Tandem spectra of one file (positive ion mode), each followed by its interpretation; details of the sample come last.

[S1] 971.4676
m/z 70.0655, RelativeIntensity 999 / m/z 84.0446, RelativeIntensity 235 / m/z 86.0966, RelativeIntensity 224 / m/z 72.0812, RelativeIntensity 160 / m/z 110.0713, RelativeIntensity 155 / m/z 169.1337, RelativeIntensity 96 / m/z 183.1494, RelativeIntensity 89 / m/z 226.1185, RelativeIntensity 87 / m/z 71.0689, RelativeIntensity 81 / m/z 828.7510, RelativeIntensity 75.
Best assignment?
Fragments with one fitting formula: 169.1337 C9H17N2O+, 110.0713 C5H8N3+, 86.0966 C5H12N+, 84.0446 C4H6NO+, 72.0812 C4H10N+, 70.0655 C4H8N+. Eluted at 4.4 min.

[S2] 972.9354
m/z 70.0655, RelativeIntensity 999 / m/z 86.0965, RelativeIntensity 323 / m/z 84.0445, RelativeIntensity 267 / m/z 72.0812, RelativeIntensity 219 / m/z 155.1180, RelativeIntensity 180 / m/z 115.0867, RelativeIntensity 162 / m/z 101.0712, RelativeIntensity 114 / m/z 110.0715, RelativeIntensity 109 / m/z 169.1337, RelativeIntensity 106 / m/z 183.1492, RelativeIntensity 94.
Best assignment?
Fragments with one fitting formula: 169.1337 C9H17N2O+, 155.1180 C8H15N2O+, 115.0867 C5H11N2O+, 110.0715 C5H8N3+, 101.0712 C4H9N2O+, 86.0965 C5H12N+, 84.0445 C4H6NO+, 72.0812 C4H10N+, 70.0655 C4H8N+. Eluted at 4.4 min.

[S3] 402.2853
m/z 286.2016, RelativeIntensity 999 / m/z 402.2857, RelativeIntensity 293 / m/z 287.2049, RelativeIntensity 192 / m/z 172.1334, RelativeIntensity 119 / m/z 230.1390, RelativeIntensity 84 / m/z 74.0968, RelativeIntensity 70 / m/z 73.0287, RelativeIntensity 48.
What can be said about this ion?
Candidate ion formulas, none certain: C21H40NO6+ (47% of fragment height). Assuming C21H40NO6+: assigned ions: 286.2016 C15H28NO4+, 230.1390 C11H20NO4+, 172.1334 C9H18NO2+, 74.0968 C4H12N+, 73.0287 C3H5O2+. Eluted at 4.4 min.

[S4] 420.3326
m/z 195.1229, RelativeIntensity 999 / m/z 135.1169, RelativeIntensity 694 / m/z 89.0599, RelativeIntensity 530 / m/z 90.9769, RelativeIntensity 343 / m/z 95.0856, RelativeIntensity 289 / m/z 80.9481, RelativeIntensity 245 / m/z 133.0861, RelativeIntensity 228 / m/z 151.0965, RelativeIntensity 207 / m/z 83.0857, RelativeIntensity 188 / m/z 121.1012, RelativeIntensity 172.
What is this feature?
C22H46NO6+; most likely C22H42O6 as [M+NH4]+. No structure assigned. A better scan would help confirm this. (p = 0.85). Eluted at 4.7 min.
Peak formulas, by exact mass: 83.0857: C6H11+; 95.0856: C7H11+; 121.1012: C9H13+; 135.1169: C10H15+; 151.0965: C6H15O4+; 195.1229: C8H19O5+

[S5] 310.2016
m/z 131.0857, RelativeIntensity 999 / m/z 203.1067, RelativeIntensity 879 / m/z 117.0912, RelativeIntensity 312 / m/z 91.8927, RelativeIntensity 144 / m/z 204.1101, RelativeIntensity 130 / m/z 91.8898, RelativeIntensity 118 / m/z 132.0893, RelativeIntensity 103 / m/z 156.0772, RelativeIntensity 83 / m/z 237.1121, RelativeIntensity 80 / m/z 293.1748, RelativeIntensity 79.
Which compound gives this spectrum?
C17H28NO4+; most likely C17H24O4 as [M+NH4]+. No structure assigned. Some main peaks are unassigned, so the spectrum may be mixed. Eluted at 4.7 min.

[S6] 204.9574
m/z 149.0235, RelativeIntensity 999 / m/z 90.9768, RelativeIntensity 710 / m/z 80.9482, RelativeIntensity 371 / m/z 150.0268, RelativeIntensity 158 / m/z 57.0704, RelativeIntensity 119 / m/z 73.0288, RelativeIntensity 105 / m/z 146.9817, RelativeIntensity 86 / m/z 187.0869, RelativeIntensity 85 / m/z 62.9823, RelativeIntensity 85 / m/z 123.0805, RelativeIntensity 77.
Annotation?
No confident match or formula. Eluted at 5.6 min.

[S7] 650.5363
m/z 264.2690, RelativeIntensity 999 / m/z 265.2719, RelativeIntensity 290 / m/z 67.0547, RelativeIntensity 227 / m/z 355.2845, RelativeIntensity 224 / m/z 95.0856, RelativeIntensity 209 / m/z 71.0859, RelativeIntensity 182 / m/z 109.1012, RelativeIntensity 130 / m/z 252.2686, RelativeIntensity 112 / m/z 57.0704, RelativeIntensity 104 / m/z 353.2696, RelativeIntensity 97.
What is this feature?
Candidate ion formulas, none certain: C39H72NO6+ (81% of fragment height). Top candidate: [M+NH4]+ of C39H68O6. Assuming C39H72NO6+: peaks explained: 355.2845 C21H39O4+, 353.2696 C21H37O4+, 264.2690 C18H34N+, 252.2686 C17H34N+, 109.1012 C8H13+, 95.0856 C7H11+, 71.0859 C5H11+, 67.0547 C5H7+, 57.0704 C4H9+. Eluted at 7.4 min.

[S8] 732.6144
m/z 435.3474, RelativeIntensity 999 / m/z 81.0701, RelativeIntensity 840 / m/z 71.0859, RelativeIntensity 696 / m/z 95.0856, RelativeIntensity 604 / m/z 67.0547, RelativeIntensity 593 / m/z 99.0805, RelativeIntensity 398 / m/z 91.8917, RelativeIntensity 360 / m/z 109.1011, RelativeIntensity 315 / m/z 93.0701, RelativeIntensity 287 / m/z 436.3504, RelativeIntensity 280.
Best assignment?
C45H82NO6+; most likely C45H78O6 as [M+NH4]+. No structure assigned. (p = 0.74). Eluted at 7.7 min.
Peak formulas, by exact mass: 67.0547: C5H7+; 71.0859: C5H11+; 81.0701: C6H9+; 93.0701: C7H9+; 95.0856: C7H11+; 99.0805: C6H11O+; 109.1011: C8H13+; 435.3474: C27H47O4+

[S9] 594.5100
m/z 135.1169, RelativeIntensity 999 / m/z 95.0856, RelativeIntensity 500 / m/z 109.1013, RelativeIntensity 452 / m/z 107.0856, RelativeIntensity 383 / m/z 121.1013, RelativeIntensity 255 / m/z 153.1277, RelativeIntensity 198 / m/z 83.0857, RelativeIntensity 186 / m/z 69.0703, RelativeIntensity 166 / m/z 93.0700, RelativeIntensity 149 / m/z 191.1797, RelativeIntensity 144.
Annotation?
Tentative composition C36H68NO5+. (p = 0.80). Eluted at 7.9 min.
Peak formulas, by exact mass: 69.0703: C5H9+; 83.0857: C6H11+; 93.0700: C7H9+; 95.0856: C7H11+; 107.0856: C8H11+; 109.1013: C8H13+; 121.1013: C9H13+; 135.1169: C10H15+; 153.1277: C10H17O+; 191.1797: C14H23+

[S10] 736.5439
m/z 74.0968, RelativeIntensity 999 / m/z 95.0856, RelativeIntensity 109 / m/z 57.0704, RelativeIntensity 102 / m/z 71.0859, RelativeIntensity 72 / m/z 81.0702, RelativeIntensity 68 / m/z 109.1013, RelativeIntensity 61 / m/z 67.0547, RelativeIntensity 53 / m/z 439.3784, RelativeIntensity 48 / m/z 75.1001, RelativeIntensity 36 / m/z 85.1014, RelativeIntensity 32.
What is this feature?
Fragments with one fitting formula: 109.1013 C8H13+, 95.0856 C7H11+, 81.0702 C6H9+, 74.0968 C4H12N+, 71.0859 C5H11+, 67.0547 C5H7+. Candidate ion formulas, none certain: C46H75NO4P+ (85% of fragment height). Eluted at 8.0 min.

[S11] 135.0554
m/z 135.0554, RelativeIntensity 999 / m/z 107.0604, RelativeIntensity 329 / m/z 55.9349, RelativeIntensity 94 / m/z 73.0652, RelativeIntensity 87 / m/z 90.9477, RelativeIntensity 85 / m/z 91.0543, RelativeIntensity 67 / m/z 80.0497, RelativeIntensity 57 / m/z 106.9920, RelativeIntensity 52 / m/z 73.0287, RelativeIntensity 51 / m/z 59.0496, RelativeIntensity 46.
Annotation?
Ion formula C7H7N2O+; adduct and structure open. Eluted at 9.9 min.

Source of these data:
Organism: Homo sapiens
Instrument: Q Exactive
Study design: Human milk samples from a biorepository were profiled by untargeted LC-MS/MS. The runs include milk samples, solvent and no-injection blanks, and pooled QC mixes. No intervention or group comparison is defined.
Material: human milk
Tags: Human milk, Breastmilk
